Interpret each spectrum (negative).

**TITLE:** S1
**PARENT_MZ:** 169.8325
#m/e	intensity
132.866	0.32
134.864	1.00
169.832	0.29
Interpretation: Likely inorganic or metal-containing ion. A better scan would help confirm this. Confidence 0.78. Eluted at 3.1 min. CE 30.

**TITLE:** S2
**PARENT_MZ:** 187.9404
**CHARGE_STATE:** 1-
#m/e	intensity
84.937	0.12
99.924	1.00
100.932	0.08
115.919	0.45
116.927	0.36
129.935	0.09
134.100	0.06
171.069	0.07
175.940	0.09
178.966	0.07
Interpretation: Likely inorganic or metal-containing ion. Confidence 0.80. Eluted at 3.2 min. CE 30.

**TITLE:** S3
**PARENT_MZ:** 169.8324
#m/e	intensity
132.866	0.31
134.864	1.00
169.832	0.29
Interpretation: Likely inorganic or metal-containing ion. A better scan would help confirm this. Confidence 0.78. Eluted at 2.7 min. CE 30.

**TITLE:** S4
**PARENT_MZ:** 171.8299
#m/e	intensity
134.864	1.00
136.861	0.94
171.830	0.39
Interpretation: Likely inorganic or metal-containing ion. Confidence 0.65. Eluted at 3.2 min. CE 30.

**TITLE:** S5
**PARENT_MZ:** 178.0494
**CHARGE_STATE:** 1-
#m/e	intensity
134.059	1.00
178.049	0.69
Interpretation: Likely Hippuric acid, O=C(O)CNC(=O)c1ccccc1 (C9H9NO3, [M-H]-). Confidence 0.85. Eluted at 3.1 min. CE 30.
Candidates for C9H9NO3 [M-H]-, with the chance of each: 85% Hippuric acid, O=C(O)CNC(=O)c1ccccc1; 15% other
Assigned peaks: m/z 178.049 C9H8NO3- precursor; m/z 134.059 C8H8NO- (CO2 lost)

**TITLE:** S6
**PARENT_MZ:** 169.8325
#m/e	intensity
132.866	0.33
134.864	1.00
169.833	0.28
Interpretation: Likely inorganic or metal-containing ion. A better scan would help confirm this. Confidence 0.78. Eluted at 2.8 min. CE 30.

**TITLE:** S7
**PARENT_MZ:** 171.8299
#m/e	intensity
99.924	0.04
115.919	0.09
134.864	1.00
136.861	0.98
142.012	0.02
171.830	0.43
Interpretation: Likely inorganic or metal-containing ion. A better scan would help confirm this. Confidence 0.78. Eluted at 3.0 min. CE 30.

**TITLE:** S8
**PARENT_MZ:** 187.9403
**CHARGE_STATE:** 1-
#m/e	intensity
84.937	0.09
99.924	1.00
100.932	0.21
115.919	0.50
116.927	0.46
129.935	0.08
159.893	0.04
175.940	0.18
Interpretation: Likely inorganic or metal-containing ion. Confidence 0.80. Eluted at 3.0 min. CE 30.

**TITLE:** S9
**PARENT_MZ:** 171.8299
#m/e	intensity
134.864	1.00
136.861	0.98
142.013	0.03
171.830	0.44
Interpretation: Likely inorganic or metal-containing ion. A better scan would help confirm this. Confidence 0.78. Eluted at 2.7 min. CE 30.

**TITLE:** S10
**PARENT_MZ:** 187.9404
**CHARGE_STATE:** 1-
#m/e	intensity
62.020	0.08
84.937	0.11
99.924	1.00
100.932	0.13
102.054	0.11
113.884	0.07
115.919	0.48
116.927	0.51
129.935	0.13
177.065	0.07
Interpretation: Likely inorganic or metal-containing ion. Confidence 0.80. Eluted at 2.8 min. CE 30.

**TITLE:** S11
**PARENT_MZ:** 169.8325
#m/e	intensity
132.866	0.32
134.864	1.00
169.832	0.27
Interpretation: Likely inorganic or metal-containing ion. A better scan would help confirm this. Confidence 0.78. Eluted at 3.2 min. CE 30.

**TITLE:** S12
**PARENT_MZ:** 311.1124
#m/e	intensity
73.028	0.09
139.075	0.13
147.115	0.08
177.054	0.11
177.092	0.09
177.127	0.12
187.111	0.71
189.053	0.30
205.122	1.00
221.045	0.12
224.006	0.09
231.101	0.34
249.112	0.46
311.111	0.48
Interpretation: Ion C15H19O7-, likely [M-H]- of C15H20O7; structure open. Confidence 0.73. Eluted at 2.7 min. CE 30.
Assigned peaks: m/z 311.111 C15H19O7- precursor; m/z 249.112 C14H17O4- (CH2O3 lost); m/z 231.101 C14H15O3- (CH4O4 lost); m/z 221.045 C11H9O5- (C4H10O2 lost); m/z 205.122 C13H17O2- (C2H2O5 lost); m/z 189.053 C11H9O3- (C4H10O4 lost); m/z 187.111 C13H15O- (C2H4O6 lost); m/z 177.127 C12H17O- (C3H2O6 lost); m/z 177.092 C11H13O2- (C4H6O5 lost); m/z 177.054 C10H9O3- (C5H10O4 lost); m/z 147.115 C11H15- (C4H4O7 lost); m/z 139.075 C8H11O2- (C7H8O5 lost); m/z 73.028 C3H5O2-

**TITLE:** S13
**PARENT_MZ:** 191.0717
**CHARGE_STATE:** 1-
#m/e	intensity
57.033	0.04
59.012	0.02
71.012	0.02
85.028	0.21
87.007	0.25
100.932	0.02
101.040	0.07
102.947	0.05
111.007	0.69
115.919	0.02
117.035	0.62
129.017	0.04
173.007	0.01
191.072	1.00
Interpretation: Tentative composition C8H15O3S-. This spectrum alone may not be enough to confirm it. The spectrum may be mixed. Eluted at 3.0 min. CE 30.

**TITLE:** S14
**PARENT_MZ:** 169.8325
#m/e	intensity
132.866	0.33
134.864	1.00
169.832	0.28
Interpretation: Likely inorganic or metal-containing ion. A better scan would help confirm this. Confidence 0.78. Eluted at 3.2 min. CE 30.

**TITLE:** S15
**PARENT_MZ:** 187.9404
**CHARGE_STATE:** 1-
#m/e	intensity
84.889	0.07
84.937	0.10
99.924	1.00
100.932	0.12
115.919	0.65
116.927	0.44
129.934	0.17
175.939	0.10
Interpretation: Likely inorganic or metal-containing ion. Confidence 0.80. Eluted at 3.1 min. CE 30.

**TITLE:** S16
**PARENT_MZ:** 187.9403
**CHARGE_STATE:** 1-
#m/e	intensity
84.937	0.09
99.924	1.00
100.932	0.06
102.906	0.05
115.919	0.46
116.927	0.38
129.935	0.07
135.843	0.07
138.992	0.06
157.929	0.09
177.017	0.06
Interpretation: Likely inorganic or metal-containing ion. Confidence 0.80. Eluted at 3.1 min. CE 30.

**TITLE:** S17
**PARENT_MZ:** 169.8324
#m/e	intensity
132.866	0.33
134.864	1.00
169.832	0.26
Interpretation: Likely inorganic or metal-containing ion. A better scan would help confirm this. Confidence 0.78. Eluted at 3.0 min. CE 30.

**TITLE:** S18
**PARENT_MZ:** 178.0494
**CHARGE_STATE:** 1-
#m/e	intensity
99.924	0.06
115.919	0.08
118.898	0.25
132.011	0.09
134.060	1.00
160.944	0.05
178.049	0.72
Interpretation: Precursor loses CO2 to 134.060. Formula: undetermined. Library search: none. Eluted at 3.0 min. CE 30.

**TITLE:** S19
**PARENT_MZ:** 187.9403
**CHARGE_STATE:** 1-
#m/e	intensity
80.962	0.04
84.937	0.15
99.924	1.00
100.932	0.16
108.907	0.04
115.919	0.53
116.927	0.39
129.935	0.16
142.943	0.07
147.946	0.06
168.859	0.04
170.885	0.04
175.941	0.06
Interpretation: Likely inorganic or metal-containing ion. Confidence 0.80. Eluted at 2.9 min. CE 30.

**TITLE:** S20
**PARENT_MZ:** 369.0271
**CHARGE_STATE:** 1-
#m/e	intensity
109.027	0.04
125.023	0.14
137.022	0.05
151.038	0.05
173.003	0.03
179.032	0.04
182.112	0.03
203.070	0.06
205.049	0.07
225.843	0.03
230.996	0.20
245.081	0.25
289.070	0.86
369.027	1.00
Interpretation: [M-H]- of C15H14O9S; a weak lead is Catechin 3'-sulfate, O=S(=O)(O)Oc1cc(C2Oc3cc(O)cc(O)c3CC2O)ccc1O or something close to it. Class: Flavonoids. Confidence 0.52. Eluted at 2.7 min. CE 30.
Assigned peaks: m/z 369.027 C15H13O9S- precursor; m/z 289.070 C15H13O6- (SO3 lost); m/z 245.081 C14H13O4- (CO5S lost); m/z 230.996 C8H7O6S- (C7H6O3 lost); m/z 205.049 C11H9O4- (C4H4O5S lost); m/z 203.070 C12H11O3- (C3H2O6S lost); m/z 179.032 C9H7O4- (C6H6O5S lost); m/z 151.038 C8H7O3-; m/z 137.022 C7H5O3-; m/z 125.023 C6H5O3-; m/z 109.027 C6H5O2-

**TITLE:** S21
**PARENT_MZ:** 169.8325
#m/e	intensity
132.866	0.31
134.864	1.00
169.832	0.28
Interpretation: Likely inorganic or metal-containing ion. A better scan would help confirm this. Confidence 0.78. Eluted at 2.7 min. CE 30.

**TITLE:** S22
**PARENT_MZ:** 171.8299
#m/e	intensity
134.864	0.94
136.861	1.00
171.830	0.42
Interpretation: Likely inorganic or metal-containing ion. A better scan would help confirm this. Confidence 0.78. Eluted at 2.8 min. CE 30.

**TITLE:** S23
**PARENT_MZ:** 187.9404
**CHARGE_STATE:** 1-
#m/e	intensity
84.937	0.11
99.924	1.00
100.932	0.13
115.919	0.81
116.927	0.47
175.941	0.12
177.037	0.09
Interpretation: Likely inorganic or metal-containing ion. Confidence 0.80. Eluted at 2.7 min. CE 30.

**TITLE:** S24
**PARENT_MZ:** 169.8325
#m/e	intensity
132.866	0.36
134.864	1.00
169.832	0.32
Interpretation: Likely inorganic or metal-containing ion. A better scan would help confirm this. Confidence 0.78. Eluted at 3.1 min. CE 30.

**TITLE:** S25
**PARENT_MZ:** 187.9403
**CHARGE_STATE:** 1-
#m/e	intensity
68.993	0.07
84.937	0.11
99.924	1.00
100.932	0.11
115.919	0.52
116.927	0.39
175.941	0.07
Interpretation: Likely inorganic or metal-containing ion. Confidence 0.80. Eluted at 2.8 min. CE 30.

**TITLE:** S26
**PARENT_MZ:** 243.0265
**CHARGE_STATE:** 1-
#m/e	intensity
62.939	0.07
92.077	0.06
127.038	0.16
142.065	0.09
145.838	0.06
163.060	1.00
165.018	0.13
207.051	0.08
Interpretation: Tentative composition C7H12ClO7-. This ion alone may not settle the call. Confidence 0.55. Eluted at 2.9 min. CE 30.
Assigned peaks: m/z 207.051 C7H11O7- (HCl lost); m/z 163.060 C6H11O5- (CHClO2 lost); m/z 127.038 C6H7O3- (CH5ClO4 lost)

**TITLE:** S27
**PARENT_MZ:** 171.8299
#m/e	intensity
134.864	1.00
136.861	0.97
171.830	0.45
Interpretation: Likely inorganic or metal-containing ion. A better scan would help confirm this. Confidence 0.78. Eluted at 2.8 min. CE 30.

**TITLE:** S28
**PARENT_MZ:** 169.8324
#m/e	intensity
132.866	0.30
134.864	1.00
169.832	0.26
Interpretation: Likely inorganic or metal-containing ion. Confidence 0.65. Eluted at 2.9 min. CE 30.

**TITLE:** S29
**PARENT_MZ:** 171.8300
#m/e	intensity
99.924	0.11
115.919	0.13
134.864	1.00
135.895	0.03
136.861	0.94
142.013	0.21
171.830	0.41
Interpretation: Likely inorganic or metal-containing ion. A better scan would help confirm this. Confidence 0.78. Eluted at 2.9 min. CE 30.

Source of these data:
Source: Homo sapiens
MS platform: Thermo Q Exactive Plus Orbitrap
Sample metadata: method: HILIC, negative mode; time: time point 6; material: jejunum lumen supernatant; factor: Time point 6
Data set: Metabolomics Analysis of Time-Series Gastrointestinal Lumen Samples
